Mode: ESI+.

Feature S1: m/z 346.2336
<56.0503, 4>
<58.0659, 3>
<69.0706, 3>
<70.0658, 3>
<72.0815, 4>
<74.0608, 17> C3H8NO+
<84.0448, 5> C4H6NO+
<86.0970, 46> C5H12N+
<101.0714, 23> C4H9N2O+
<132.1016, 3>
<142.1226, 10> C8H16NO+
<143.1176, 6> C7H15N2O+
<187.1440, 100> C9H19N2O2+ loss of C7H13NO3
<215.1388, 37> C10H19N2O3+ loss of C6H13NO2
<346.2338, 3> precursor
ID: Tentatively Thr-Ile-Leu, CCC(C)C(NC(=O)C(N)C(C)O)C(=O)NC(CC(C)C)C(=O)O or a related isomer (C16H31N3O5, [M+H]+). Class: Polypeptides. Elutes at 75 s.
Possible structures for C16H31N3O5 [M+H]+ (probability): Thr-Ile-Leu, CCC(C)C(NC(=O)C(N)C(C)O)C(=O)NC(CC(C)C)C(=O)O: 9%; Thr-Ile-Ile, CCC(C)C(NC(=O)C(NC(=O)C(N)C(C)O)C(C)CC)C(=O)O: 5%; Thr-Leu-Leu, CC(C)CC(NC(=O)C(CC(C)C)NC(=O)C(N)C(C)O)C(=O)O: 5%; Thr-Leu-Ile, CCC(C)C(NC(=O)C(CC(C)C)NC(=O)C(N)C(C)O)C(=O)O: 4%; other: 77%

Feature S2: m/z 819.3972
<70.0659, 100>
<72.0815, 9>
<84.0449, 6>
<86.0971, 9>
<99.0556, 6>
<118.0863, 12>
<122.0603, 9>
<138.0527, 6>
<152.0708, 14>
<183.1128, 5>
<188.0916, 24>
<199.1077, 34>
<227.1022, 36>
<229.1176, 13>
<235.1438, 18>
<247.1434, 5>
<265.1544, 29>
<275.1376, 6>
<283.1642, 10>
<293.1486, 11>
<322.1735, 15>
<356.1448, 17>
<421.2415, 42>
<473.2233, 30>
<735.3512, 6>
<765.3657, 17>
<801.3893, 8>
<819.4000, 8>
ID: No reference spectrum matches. No confident formula. Mass differences fit 3 H2O to 765.3657. Small ions: 152.0708 C8H10NO2+, 122.0603 C7H8NO+, 118.0863 C5H12NO2+, 99.0556 C4H7N2O+, 86.0971 C5H12N+, 84.0449 C4H6NO+. Elutes at 75 s.

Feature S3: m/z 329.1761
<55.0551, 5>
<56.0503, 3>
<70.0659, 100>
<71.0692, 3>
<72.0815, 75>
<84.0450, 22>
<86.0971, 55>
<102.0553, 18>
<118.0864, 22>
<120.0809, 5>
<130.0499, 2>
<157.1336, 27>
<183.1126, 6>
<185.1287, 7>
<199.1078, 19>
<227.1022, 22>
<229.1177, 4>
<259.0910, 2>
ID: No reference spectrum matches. No confident formula. Small ions: 120.0809 C8H10N+, 118.0864 C5H12NO2+, 102.0553 C4H8NO2+, 86.0971 C5H12N+, 84.0450 C4H6NO+. Elutes at 77 s.

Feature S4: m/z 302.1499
<70.0659, 34> C4H8N+
<72.0814, 6> C4H10N+
<84.0815, 2>
<86.0971, 18> C5H12N+
<91.9688, 3>
<114.0553, 22> C5H8NO2+ loss of C11H12N2O
<116.0707, 16> C5H10NO2+ loss of C11H10N2O
<125.0710, 3>
<130.0652, 13> C9H8N+ loss of C7H12N2O3
<132.0807, 31> C9H10N+ loss of C7H10N2O3
<142.1225, 3>
<144.0807, 13> C10H10N+ loss of C6H10N2O3
<157.1334, 3>
<159.0915, 100> C10H11N2+ loss of C6H9NO3
<160.0760, 2>
<170.0598, 21> C11H8NO+ loss of C5H12N2O2
<171.0759, 4> C7H11N2O3+ loss of C9H9N
<171.1116, 2>
<172.0757, 4> C11H10NO+ loss of C5H10N2O2
<186.0742, 2>
<188.0699, 3>
<212.0889, 3>
<240.0840, 3>
<257.1292, 2>
<284.1107, 21>
<285.1228, 46> C16H17N2O3+ loss of NH3
<302.1504, 16> precursor
ID: Likely trp-pro, NC(Cc1c[nH]c2ccccc12)C(=O)N1CCCC1C(=O)O or a close isomer (C16H19N3O3, [M+H]+). Class: Carboxylic acids and derivatives. Elutes at 75 s.
Possible structures for C16H19N3O3 [M+H]+ (probability): trp-pro, NC(Cc1c[nH]c2ccccc12)C(=O)N1CCCC1C(=O)O: 79%; other: 21%

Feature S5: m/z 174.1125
<86.0970, 100> C5H12N+ loss of C3H4O3
<128.1071, 20> C7H14NO+ loss of CH2O2
<132.1019, 25> C6H14NO2+ loss of C2H2O
ID: Tentatively N-acetyl-l-leucine, CC(=O)NC(CC(C)C)C(=O)O or a related isomer (C8H15NO3, [M+H]+). Class: Carboxylic acids and derivatives. Elutes at 78 s.
Possible structures for C8H15NO3 [M+H]+ (probability): N-acetyl-l-leucine, CC(=O)NC(CC(C)C)C(=O)O: 63%; N-Acetyl-allo-isoleucine, CCC(C)C(NC(C)=O)C(=O)O: 6%; N-acetyl-d-norleucine, CCCCC(NC(C)=O)C(=O)O: 6%; other: 25%

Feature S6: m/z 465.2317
<69.0708, 1> C5H9+
<70.0660, 5> C4H8N+
<72.0816, 6> C4H10N+
<84.0814, 3> C5H10N+
<86.0971, 12> C5H12N+
<110.0716, 2> C5H8N3+
<120.0807, 8> C8H10N+
<129.1022, 2> C6H13N2O+
<136.0757, 2> C8H10NO+
<140.0688, 2> C5H11NNaO2+
<142.0474, 7> C4H9NNaO3+
<219.1104, 12> C10H16N2NaO2+
<221.1277, 2>
<222.1314, 2>
<246.1212, 21> C11H17N3NaO2+
<247.1057, 3> C11H16N2NaO3+
<262.1289, 1> C11H20NO6+
<265.1153, 5>
<318.1778, 10>
<346.1731, 13> C16H25N3NaO4+ loss of C4H9NO3
<364.1835, 13>
<381.2192, 3>
<393.2178, 1>
<403.2304, 17>
<411.2329, 2>
<423.1134, 1>
<447.2181, 2>
<465.2315, 100> precursor
ID: Likely formula C20H34N4O7 ([M+Na]+, ion C20H34N4NaO7+). Another ion of the same compound would help confirm this. Elutes at 76 s.

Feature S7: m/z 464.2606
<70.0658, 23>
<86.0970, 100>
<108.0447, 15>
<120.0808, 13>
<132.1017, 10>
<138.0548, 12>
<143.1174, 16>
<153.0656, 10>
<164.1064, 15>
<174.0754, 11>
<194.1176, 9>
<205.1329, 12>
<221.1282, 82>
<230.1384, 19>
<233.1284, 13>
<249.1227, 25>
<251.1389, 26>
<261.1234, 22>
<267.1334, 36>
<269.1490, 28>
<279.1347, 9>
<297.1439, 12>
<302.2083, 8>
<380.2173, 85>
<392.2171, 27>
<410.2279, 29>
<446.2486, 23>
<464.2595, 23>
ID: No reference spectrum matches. No confident formula. Small ions: 153.0656 C7H9N2O2+, 138.0548 C7H8NO2+, 132.1017 C6H14NO2+, 120.0808 C8H10N+, 108.0447 C6H6NO+, 86.0970 C5H12N+. Elutes at 79 s.

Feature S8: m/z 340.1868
<70.0659, 100> C4H8N+
<84.0450, 21> C4H6NO+
<86.0970, 52> C5H12N+
<120.0809, 18> C8H10N+
<132.1019, 35> C6H14NO2+
<166.0863, 3>
<181.0969, 46> C9H13N2O2+ loss of C7H13NO3
<209.0918, 30> C10H13N2O3+ loss of C6H13NO2
<229.1550, 2>
<230.0813, 3>
<240.0655, 4>
<258.0776, 3>
<276.0859, 3>
<294.0968, 5>
<340.1879, 4> precursor
ID: Tentatively CCC(C)C(NC(=O)C1CCC(=O)N1)C(=O)N1CCCC1C(=O)O or a related isomer (C16H25N3O5, [M+H]+). Elutes at 74 s.
Possible structures for C16H25N3O5 [M+H]+ (probability): CCC(C)C(NC(=O)C1CCC(=O)N1)C(=O)N1CCCC1C(=O)O: 6%; CC(C)CC(NC(=O)C1CCCN1C(=O)C1CCC(=O)N1)C(=O)O (in silico): 3%; CCC(C)C(NC(=O)C1CCCN1C(=O)C1CCC(=O)N1)C(=O)O (in silico): 3%; other: 88%

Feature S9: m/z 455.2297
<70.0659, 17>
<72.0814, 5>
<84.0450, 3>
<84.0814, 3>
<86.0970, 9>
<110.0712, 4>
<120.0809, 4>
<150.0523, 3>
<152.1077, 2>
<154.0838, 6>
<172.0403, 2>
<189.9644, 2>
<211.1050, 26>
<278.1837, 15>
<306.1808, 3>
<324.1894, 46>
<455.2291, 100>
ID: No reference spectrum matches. No confident formula. Small ions: 120.0809 C8H10N+, 110.0712 C5H8N3+, 86.0970 C5H12N+, 84.0814 C5H10N+, 84.0450 C4H6NO+, 72.0814 C4H10N+. Elutes at 78 s.

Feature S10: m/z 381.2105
<70.0659, 4> C4H8N+
<72.0817, 3> C4H10N+
<84.0812, 1>
<86.0970, 8> C5H12N+
<120.0810, 3> C8H10N+
<138.0164, 2>
<154.0834, 1>
<155.0426, 46> C4H8N2NaO3+
<222.1207, 10> C9H17N3NaO2+ loss of C7H13NO3
<250.1161, 2> C10H17N3NaO3+ loss of C6H13NO2
<251.1011, 3> C10H16N2NaO4+ loss of C6H14N2O
<268.1264, 56> C10H19N3NaO4+ loss of C6H11NO
<364.1819, 1>
<381.2104, 100> precursor
ID: Likely formula C16H30N4O5 ([M+Na]+, ion C16H30N4NaO5+). Elutes at 79 s.

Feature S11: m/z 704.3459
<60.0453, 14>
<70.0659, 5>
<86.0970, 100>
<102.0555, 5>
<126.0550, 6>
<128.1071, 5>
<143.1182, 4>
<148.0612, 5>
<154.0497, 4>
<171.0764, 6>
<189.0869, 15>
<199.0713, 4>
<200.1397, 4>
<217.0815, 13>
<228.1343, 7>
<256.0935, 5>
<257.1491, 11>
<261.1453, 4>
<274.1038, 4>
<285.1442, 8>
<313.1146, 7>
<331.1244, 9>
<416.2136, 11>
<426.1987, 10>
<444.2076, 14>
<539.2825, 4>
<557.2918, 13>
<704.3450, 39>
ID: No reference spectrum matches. No confident formula. Small ions: 171.0764 C7H11N2O3+, 126.0550 C6H8NO2+, 102.0555 C4H8NO2+, 86.0970 C5H12N+. Elutes at 73 s.

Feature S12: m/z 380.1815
<70.0295, 2>
<70.0658, 3>
<72.0816, 28> C4H10N+
<86.0967, 6> C5H12N+
<88.0399, 10> C3H6NO2+
<91.0546, 5> C7H7+
<98.0242, 3>
<103.0546, 3>
<118.0863, 7> C5H12NO2+
<120.0809, 100> C8H10N+
<130.0651, 18> C9H8N+
<144.0807, 3>
<166.0863, 2>
<172.0756, 8> C11H10NO+
<175.0864, 25> C10H11N2O+
<190.0859, 10> C11H12NO2+ loss of C7H14N2O4
<200.0698, 3>
<215.1027, 3>
<217.0964, 8>
<218.0813, 3>
<235.1074, 90> C12H15N2O3+ loss of C6H11NO3
<263.1023, 30> C13H15N2O4+ loss of C5H11NO2
<316.1651, 2>
<362.1699, 3>
<380.1809, 3> precursor
ID: Tentatively Asp-Phe-Val, CC(C)C(NC(=O)C(Cc1ccccc1)NC(=O)C(N)CC(=O)O)C(=O)O or a related isomer (C18H25N3O6, [M+H]+). Class: Polypeptides. Elutes at 73 s.
Possible structures for C18H25N3O6 [M+H]+ (probability): Asp-Phe-Val, CC(C)C(NC(=O)C(Cc1ccccc1)NC(=O)C(N)CC(=O)O)C(=O)O: 66%; other: 34%

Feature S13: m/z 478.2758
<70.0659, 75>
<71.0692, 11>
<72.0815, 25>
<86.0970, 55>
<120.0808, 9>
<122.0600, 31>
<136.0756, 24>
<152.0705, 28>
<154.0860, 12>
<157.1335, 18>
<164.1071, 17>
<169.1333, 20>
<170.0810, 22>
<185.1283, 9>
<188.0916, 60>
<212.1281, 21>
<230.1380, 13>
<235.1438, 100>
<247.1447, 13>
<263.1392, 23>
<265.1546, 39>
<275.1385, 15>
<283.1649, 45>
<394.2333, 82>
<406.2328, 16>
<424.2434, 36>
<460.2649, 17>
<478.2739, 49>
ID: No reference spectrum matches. No confident formula. Mass differences fit H2O to 460.2649. Small ions: 170.0810 C8H12NO3+, 164.1071 C10H14NO+, 157.1335 C8H17N2O+, 152.0705 C8H10NO2+, 136.0756 C8H10NO+, 122.0600 C7H8NO+, 120.0808 C8H10N+, 86.0970 C5H12N+. Elutes at 77 s.

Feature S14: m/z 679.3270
<70.0659, 10> C4H8N+
<72.0813, 3> C4H10N+
<86.0972, 9> C5H12N+
<95.9884, 2>
<101.0222, 2>
<136.0757, 11> C8H10NO+
<138.0538, 2>
<167.0558, 2>
<180.0274, 2>
<225.1220, 4> C9H18N2NaO3+
<240.8453, 2>
<293.1163, 2>
<322.1725, 11> C11H24N5O6+
<405.2118, 13>
<433.2031, 3> C14H30N6NaO8+
<451.2147, 18>
<534.2520, 5>
<562.2545, 2>
<580.2579, 34> C24H39N5NaO10+ loss of C5H9NO
<679.3262, 100> precursor
ID: Tentatively CC(C)CC(NC(=O)C(C)N)C(=O)N1CCCC1C(=O)NC(CCC(=O)O)C(=O)NC(CCC(=O)O)C(=O)NC(C(=O)O)C(C)C or a related isomer (C29H48N6O11, [M+Na]+). Class: Polypeptides. Another ion of the same compound would help confirm this. Elutes at 78 s.

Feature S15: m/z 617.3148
<70.0294, 3>
<70.0659, 12> C4H8N+
<72.0816, 5> C4H10N+
<84.0451, 11> C4H6NO+
<86.0970, 100> C5H12N+
<88.0399, 33> C3H6NO2+
<102.0551, 7> C4H8NO2+
<141.0658, 4> C6H9N2O2+
<169.0610, 15> C7H9N2O3+
<173.0554, 2>
<183.1129, 3>
<199.1802, 4> C11H23N2O+
<201.1234, 6> C9H17N2O3+
<203.1397, 2>
<238.0819, 3>
<256.0925, 3>
<284.0872, 25> C11H14N3O6+
<302.0977, 24>
<369.1779, 5> C16H25N4O6+
<370.1630, 5>
<387.1874, 8>
<397.1712, 3>
<415.1812, 12>
<482.2621, 3>
<500.2709, 6> C22H38N5O8+ loss of C4H7NO3
<510.2528, 5>
<528.2657, 18> C23H38N5O9+ loss of C3H7NO2
<617.3130, 23> precursor
ID: Tentative composition C26H45N6O11+. The call may need more than this one scan. Elutes at 77 s.

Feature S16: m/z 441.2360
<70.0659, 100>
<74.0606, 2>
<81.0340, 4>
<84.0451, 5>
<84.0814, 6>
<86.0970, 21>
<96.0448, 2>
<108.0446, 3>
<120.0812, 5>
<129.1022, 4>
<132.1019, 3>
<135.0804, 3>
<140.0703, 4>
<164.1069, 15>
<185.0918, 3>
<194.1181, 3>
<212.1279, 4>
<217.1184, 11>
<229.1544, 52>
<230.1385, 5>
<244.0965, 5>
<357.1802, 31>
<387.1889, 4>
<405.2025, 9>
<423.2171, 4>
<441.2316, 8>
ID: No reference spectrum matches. No confident formula. Small ions: 164.1069 C10H14NO+, 120.0812 C8H10N+, 86.0970 C5H12N+, 84.0814 C5H10N+. Elutes at 78 s.

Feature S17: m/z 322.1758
<70.0658, 12> C4H8N+
<72.0815, 62> C4H10N+
<84.0810, 3>
<86.0971, 13> C5H12N+
<91.9621, 4>
<110.0716, 3>
<120.0810, 59> C8H10N+
<129.1023, 100> C6H13N2O+ loss of C10H11NO3
<133.1481, 2>
<156.0771, 4>
<157.0968, 24> C7H13N2O2+ loss of C9H11NO2
<158.9725, 3>
<166.0862, 40> C9H12NO2+ loss of C7H12N2O2
<199.7803, 3>
<262.1266, 3>
<270.2700, 3>
ID: Tentatively Val-Gly-Phe, CC(C)C(N)C(=O)NCC(=O)NC(Cc1ccccc1)C(=O)O or a related isomer (C16H23N3O4, [M+H]+). Class: Polypeptides. Elutes at 76 s.
Possible structures for C16H23N3O4 [M+H]+ (probability): Val-Gly-Phe, CC(C)C(N)C(=O)NCC(=O)NC(Cc1ccccc1)C(=O)O: 68%; other: 32%

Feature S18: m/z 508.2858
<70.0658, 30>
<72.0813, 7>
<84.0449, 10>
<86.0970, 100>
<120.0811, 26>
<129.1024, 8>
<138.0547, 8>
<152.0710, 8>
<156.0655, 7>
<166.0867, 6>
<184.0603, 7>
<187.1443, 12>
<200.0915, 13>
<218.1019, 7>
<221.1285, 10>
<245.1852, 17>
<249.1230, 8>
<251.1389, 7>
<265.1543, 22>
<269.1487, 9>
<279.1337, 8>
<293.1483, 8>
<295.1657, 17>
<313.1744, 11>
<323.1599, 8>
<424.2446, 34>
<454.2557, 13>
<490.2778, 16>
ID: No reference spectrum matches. No confident formula. Mass differences fit 3 H2O to 454.2557. Small ions: 166.0867 C9H12NO2+, 156.0655 C7H10NO3+, 152.0710 C8H10NO2+, 138.0547 C7H8NO2+, 129.1024 C6H13N2O+, 120.0811 C8H10N+, 86.0970 C5H12N+, 84.0449 C4H6NO+, 72.0813 C4H10N+. Elutes at 74 s.

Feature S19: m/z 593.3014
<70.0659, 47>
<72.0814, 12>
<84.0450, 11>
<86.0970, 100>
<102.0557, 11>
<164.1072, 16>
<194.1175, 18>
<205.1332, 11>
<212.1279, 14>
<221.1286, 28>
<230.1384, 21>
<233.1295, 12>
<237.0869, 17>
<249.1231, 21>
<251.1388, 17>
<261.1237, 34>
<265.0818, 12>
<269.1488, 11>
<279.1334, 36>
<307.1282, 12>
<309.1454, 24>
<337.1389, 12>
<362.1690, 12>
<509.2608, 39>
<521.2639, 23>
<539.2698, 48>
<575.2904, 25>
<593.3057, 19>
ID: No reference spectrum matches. No confident formula. Mass differences fit H2O to 575.2904, 3 H2O to 539.2698. Small ions: 164.1072 C10H14NO+, 86.0970 C5H12N+, 84.0450 C4H6NO+, 72.0814 C4H10N+. Elutes at 76 s.

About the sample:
Organism or sample type: Solanum tuberosum
Instrument: Orbitrap
This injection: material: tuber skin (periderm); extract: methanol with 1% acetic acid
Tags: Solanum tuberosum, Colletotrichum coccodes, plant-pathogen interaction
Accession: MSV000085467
